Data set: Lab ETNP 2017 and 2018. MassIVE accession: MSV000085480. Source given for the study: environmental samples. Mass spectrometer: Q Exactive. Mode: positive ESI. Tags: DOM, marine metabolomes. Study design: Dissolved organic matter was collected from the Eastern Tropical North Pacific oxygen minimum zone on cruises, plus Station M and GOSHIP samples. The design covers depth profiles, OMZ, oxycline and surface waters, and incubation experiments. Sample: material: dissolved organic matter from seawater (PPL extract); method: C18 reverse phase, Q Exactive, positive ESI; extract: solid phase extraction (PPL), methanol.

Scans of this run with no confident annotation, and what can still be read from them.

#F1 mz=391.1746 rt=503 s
83.0493 2 / 93.0701 2 / 95.0857 3 / 107.0854 2 / 109.1014 2 / 119.0858 2 / 121.1009 2 / 133.1014 2 / 135.0805 2 / 145.1013 2 / 149.0235 100 [C8H5O3+] / 159.1170 2 / 167.0341 10 [C8H7O4+] / 171.1174 2 / 173.0959 2 / 185.1329 2 / 197.1326 2 / 213.1264 2 / 229.1224 2 / 257.1531 2 / 261.1098 4 / 267.1379 2 / 285.1491 2 / 299.1648 3 / 313.1447 2 / 313.1818 2 / 327.1591 2 / 327.1945 2 / 331.1547 2 / 345.0622 2 / 345.1707 4 / 355.1525 2 / 355.1916 2 / 373.1614 3 / 373.2056 3 / 391.1729 20 [C21H27O7+ precursor]
Result: Ion C21H27O7+, likely [M+H]+ of C21H26O7; structure open.

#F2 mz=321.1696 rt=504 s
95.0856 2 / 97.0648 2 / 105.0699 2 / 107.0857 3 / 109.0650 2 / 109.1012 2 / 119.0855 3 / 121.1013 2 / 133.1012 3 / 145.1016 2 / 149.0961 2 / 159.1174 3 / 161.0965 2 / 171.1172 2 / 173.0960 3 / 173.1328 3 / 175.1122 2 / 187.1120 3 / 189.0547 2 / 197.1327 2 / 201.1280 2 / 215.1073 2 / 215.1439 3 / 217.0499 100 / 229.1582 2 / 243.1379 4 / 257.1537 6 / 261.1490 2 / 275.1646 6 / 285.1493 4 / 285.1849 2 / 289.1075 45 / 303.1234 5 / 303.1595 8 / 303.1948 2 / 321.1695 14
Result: Ion C18H25O5+, likely [M+H]+ of C18H24O5; structure open. Some main peaks are unassigned, so the spectrum may be mixed.

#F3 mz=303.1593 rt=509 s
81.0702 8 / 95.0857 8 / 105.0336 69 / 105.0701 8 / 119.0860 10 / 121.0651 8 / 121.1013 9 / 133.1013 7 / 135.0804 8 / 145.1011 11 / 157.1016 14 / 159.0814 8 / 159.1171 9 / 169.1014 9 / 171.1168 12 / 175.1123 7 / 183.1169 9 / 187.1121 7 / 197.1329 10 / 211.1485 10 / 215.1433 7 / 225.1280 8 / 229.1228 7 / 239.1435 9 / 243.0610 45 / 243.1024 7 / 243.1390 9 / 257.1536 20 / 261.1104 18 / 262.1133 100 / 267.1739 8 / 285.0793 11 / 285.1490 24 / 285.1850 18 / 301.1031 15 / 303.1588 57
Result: Composition C18H23O4+; not identified further.
